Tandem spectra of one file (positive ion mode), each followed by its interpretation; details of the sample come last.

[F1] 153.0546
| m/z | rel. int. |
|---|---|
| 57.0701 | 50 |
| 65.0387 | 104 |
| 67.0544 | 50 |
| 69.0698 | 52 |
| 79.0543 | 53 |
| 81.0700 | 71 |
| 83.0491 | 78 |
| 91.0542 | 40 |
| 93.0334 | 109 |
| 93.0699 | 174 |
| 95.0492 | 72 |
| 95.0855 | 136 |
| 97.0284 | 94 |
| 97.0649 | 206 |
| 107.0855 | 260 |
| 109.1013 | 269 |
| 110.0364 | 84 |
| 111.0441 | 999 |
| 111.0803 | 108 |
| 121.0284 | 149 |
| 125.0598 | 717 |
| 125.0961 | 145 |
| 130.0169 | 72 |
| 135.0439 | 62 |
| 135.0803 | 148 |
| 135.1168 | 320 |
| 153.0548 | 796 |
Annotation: C8H9O3+; most likely C8H8O3 as [M+H]+. No structure assigned. (p = 0.74). tR 34.6 min.
Peak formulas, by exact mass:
- 65.0387: C5H5+ (loss of C3H4O3)
- 67.0544: C5H7+ (loss of C3H2O3)
- 69.0698: C5H9+ (loss of C3O3)
- 79.0543: C6H7+ (loss of C2H2O3)
- 81.0700: C6H9+ (loss of C2O3)
- 83.0491: C5H7O+ (loss of C3H2O2)
- 91.0542: C7H7+ (loss of CH2O3)
- 93.0334: C6H5O+ (loss of C2H4O2)
- 95.0492: C6H7O+ (loss of C2H2O2)
- 97.0284: C5H5O2+ (loss of C3H4O)
- 97.0649: C6H9O+ (loss of C2O2)
- 111.0441: C6H7O2+ (loss of C2H2O)
- 121.0284: C7H5O2+ (loss of CH4O)
- 125.0598: C7H9O2+ (loss of CO)
- 135.0439: C8H7O2+ (loss of H2O)
- 153.0548: C8H9O3+ (precursor)

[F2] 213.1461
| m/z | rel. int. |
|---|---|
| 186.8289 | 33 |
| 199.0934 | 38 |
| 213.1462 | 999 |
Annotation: Ion formula C10H22NaO3+; adduct and structure open. Another ion of the same compound would help confirm this. tR 33.7 min.

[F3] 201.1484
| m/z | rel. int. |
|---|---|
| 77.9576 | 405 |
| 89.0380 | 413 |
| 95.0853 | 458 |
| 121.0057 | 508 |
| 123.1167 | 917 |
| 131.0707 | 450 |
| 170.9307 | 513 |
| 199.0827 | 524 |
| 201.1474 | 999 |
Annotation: C11H21O3+; most likely C11H20O3 as [M+H]+. No structure assigned. This scan alone may not settle the call. (p = 0.76). tR 33.1 min.
Peak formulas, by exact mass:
- 89.0380: C7H5+
- 95.0853: C7H11+
- 123.1167: C9H15+ (loss of C2H6O3)
- 131.0707: C6H11O3+ (loss of C5H10)
- 201.1474: C11H21O3+ (precursor)

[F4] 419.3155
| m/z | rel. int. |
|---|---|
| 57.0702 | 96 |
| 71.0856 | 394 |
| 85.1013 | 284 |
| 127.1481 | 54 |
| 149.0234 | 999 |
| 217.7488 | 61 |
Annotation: Formula candidates: C26H43O4+ (61% of fragment height). The first would be C26H42O4 as [M+H]+. If C26H43O4+: peaks explained: 149.0234 C8H5O3+, 127.1481 C9H19+, 85.1013 C6H13+, 71.0856 C5H11+, 57.0702 C4H9+. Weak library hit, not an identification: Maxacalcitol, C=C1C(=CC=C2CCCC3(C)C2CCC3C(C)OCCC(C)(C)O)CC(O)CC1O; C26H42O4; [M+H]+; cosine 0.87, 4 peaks. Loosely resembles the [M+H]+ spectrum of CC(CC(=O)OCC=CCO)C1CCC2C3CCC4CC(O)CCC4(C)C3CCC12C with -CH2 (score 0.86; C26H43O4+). tR 34.1 min.

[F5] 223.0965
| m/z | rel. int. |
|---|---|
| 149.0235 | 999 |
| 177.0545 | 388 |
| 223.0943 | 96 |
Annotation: Tentatively Diethyl phthalate, CCOC(=O)c1ccccc1C(=O)OCC (C12H14O4, [M+H]+). (p = 0.62). tR 34.6 min.
Peak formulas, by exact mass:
- 149.0235: C8H5O3+ (loss of C4H10O)
- 177.0545: C10H9O3+ (loss of C2H6O)
- 223.0943: C12H15O4+ (precursor)
Structure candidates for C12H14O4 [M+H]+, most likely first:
- Diethyl phthalate, CCOC(=O)c1ccccc1C(=O)OCC 62%
- something else 38%

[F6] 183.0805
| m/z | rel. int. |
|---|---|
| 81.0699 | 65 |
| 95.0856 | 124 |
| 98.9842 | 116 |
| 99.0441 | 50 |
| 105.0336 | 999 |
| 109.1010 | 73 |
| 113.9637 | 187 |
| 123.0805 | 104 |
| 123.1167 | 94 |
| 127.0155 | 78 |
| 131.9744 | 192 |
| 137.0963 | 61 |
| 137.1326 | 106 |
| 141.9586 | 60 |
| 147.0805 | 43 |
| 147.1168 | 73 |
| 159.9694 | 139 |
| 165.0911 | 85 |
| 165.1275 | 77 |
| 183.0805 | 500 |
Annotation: Tentatively Benzophenone, O=C(c1ccccc1)c1ccccc1 (C13H10O, [M+H]+). (p = 0.56). tR 34.7 min.
Peak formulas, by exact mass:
- 105.0336: C7H5O+ (loss of C6H6)
- 183.0805: C13H11O+ (precursor)
Structure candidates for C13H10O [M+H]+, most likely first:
- Benzophenone, O=C(c1ccccc1)c1ccccc1 56%
- something else 44%

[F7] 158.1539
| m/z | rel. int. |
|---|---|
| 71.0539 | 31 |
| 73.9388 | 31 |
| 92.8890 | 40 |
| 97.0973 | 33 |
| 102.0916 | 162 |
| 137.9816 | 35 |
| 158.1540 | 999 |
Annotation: C9H20NO+; most likely C9H19NO as [M+H]+. No structure assigned. tR 34.5 min.

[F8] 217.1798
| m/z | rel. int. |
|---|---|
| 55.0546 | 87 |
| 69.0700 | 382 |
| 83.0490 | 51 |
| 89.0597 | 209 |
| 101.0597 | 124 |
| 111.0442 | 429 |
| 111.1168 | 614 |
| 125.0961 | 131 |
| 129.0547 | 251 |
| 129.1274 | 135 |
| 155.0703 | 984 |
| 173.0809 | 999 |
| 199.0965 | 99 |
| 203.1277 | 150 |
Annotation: C12H25O3+; most likely C12H24O3 as [M+H]+. No structure assigned. tR 34.6 min.

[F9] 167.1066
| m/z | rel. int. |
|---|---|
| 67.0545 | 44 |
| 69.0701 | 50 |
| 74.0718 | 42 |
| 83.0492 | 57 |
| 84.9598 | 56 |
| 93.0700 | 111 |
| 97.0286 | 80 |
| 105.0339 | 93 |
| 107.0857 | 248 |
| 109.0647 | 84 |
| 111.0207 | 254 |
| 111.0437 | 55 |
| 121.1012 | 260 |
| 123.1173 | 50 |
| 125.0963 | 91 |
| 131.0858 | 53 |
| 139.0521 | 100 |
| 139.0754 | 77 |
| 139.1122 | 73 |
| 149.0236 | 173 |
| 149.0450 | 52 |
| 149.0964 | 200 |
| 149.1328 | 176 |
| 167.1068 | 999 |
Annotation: C10H15O2+; most likely C10H14O2 as [M+H]+. No structure assigned. (p = 0.73). tR 34.6 min.
Peak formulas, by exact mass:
- 67.0545: C5H7+
- 69.0701: C5H9+ (loss of C5H6O2)
- 83.0492: C5H7O+ (loss of C5H8O)
- 93.0700: C7H9+ (loss of C3H6O2)
- 97.0286: C5H5O2+ (loss of C5H10)
- 105.0339: C7H5O+ (loss of C3H10O)
- 107.0857: C8H11+ (loss of C2H4O2)
- 109.0647: C7H9O+ (loss of C3H6O)
- 111.0437: C6H7O2+ (loss of C4H8)
- 121.1012: C9H13+ (loss of CH2O2)
- 123.1173: C9H15+ (loss of CO2)
- 125.0963: C8H13O+ (loss of C2H2O)
- 131.0858: C10H11+ (loss of 2 H2O)
- 139.0754: C8H11O2+ (loss of C2H4)
- 139.1122: C9H15O+ (loss of CO)
- 149.0964: C10H13O+ (loss of H2O)
- 167.1068: C10H15O2+ (precursor)

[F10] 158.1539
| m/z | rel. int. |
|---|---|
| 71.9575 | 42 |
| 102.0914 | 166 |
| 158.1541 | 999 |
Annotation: C9H20NO+; most likely C9H19NO as [M+H]+. No structure assigned. This scan alone may not settle the call. (p = 0.88). tR 33.1 min.
Peak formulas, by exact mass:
- 102.0914: C5H12NO+ (loss of C4H8)
- 158.1541: C9H20NO+ (precursor)
Structure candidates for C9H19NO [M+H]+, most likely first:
- N-tert-butyl-2,2-dimethylpropanamide, CC(C)(C)NC(=O)C(C)(C)C 12%
- N,N-dibutylformamide, CCCCN(C=O)CCCC 3%
- something else 85%

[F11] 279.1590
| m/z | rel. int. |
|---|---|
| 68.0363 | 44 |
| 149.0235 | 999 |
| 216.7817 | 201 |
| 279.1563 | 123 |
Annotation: C16H23O4+; most likely C16H22O4 as [M+H]+. No structure assigned. (p = 0.86). tR 32.7 min.
Peak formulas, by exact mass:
- 149.0235: C8H5O3+
- 279.1563: C16H23O4+ (precursor)
Structure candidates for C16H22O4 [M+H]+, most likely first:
- Dibutyl phthalate, CCCCOC(=O)c1ccccc1C(=O)OCCCC 26%
- Octyl hydrogen phthalate, CCCCCCCCOC(=O)c1ccccc1C(=O)O 5%
- Diisobutyl phthalate, CC(C)COC(=O)c1ccccc1C(=O)OCC(C)C 4%
- something else 65%

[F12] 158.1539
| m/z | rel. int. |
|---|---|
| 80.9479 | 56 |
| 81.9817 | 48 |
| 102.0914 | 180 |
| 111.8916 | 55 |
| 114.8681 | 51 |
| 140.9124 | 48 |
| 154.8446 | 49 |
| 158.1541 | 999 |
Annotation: C9H20NO+; most likely C9H19NO as [M+H]+. No structure assigned. tR 34.2 min.

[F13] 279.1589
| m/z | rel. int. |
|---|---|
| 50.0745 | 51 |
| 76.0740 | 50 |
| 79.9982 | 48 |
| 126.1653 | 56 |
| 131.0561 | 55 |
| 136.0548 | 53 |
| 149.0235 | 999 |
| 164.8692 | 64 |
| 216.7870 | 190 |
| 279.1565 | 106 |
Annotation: C16H23O4+; most likely C16H22O4 as [M+H]+. No structure assigned. Likely class: Benzene and substituted derivatives. (p = 0.82). tR 33.5 min.
Peak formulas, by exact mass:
- 149.0235: C8H5O3+
- 279.1565: C16H23O4+ (precursor)
Structure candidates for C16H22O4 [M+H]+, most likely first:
- Octyl hydrogen phthalate, CCCCCCCCOC(=O)c1ccccc1C(=O)O 13%
- Dibutyl phthalate, CCCCOC(=O)c1ccccc1C(=O)OCCCC 4%
- Diisobutyl phthalate, CC(C)COC(=O)c1ccccc1C(=O)OCC(C)C 4%
- something else 79%

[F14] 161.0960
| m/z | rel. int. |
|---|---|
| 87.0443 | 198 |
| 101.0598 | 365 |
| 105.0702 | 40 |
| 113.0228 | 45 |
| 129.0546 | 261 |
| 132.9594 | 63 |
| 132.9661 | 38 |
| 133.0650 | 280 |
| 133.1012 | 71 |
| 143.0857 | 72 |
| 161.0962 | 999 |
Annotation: Ion formula C11H13O+; adduct and structure open. This scan alone may not settle the call. tR 34.6 min.

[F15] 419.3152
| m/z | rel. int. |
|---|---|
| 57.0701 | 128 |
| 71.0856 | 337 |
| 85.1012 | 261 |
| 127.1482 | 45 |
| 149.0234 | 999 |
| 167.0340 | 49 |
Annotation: Formula candidates: C26H43O4+ (65% of fragment height). The first would be C26H42O4 as [M+H]+. If C26H43O4+: fragments: 167.0340 C8H7O4+, 149.0234 C8H5O3+, 127.1482 C9H19+, 85.1012 C6H13+, 71.0856 C5H11+, 57.0701 C4H9+. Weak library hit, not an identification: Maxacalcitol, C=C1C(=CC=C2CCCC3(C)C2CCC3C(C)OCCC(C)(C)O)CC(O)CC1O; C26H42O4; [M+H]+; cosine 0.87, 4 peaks. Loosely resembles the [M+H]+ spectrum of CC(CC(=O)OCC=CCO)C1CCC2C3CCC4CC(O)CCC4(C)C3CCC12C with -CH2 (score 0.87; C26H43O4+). tR 33.4 min.

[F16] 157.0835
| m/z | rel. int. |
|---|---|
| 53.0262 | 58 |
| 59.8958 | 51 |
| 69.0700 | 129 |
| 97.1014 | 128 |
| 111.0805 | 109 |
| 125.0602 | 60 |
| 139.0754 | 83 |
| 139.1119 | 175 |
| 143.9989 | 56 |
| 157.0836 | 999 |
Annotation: Tentative composition C6H14NaO3+. This spectrum alone may not be enough to confirm it. tR 33.4 min.

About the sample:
Source given for the study: environmental samples
Sample: method: laboratory 24; material: algae extract 5% in marine DOM; extract: PPL solid-phase extraction
Study: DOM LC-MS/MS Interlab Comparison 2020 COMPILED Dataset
